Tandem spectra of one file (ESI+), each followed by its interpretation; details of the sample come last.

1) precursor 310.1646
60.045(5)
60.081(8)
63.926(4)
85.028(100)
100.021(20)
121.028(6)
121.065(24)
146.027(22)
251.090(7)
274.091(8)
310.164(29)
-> Composition C16H24NO5+; not identified further. A better scan would help confirm this. RT = 3.5 min.
Annotated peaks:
  60.045 C2H6NO+
  60.081 C3H10N+
  85.028 C4H5O2+
  121.028 C7H5O2+ (C9H19NO3 lost)
  121.065 C8H9O+ (C8H15NO4 lost)
  310.164 precursor

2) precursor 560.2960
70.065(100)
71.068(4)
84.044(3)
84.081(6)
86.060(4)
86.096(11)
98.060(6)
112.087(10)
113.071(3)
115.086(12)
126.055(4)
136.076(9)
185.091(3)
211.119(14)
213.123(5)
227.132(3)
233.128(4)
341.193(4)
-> By mass alone: 136.076 C8H10NO+, 115.086 C5H11N2O+, 112.087 C5H10N3+, 98.060 C5H8NO+, 86.096 C5H12N+, 84.081 C5H10N+, 70.065 C4H8N+. Commonly read as 70.065 (proline immonium), though other structures fit. Ranked ion formulas (unconfirmed): C29H42N3O8+, score 0.26. RT = 3.5 min

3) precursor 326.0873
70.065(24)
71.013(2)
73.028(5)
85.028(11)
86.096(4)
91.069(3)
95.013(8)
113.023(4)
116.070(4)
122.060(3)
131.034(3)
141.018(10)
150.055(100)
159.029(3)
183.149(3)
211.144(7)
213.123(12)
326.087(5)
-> C14H16NO8+; most likely C14H15NO8 as [M+H]+. No structure assigned. RT = 3.3 min.
Annotated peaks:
  70.065 C4H8N+
  73.028 C3H5O2+
  85.028 C4H5O2+
  95.013 C5H3O2+
  116.070 C5H10NO2+
  141.018 C6H5O4+ (C8H11NO4 lost)
  150.055 C8H8NO2+ (C6H8O6 lost)
  326.087 precursor

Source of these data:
Species: Mus musculus
Instrument: Q Exactive
Sample: extract: 70% methanol; material: kidney; genotype: wild type
Data set: BAAT knockout mouse metabolome
Tags: Mouse, bile acid, BAAT
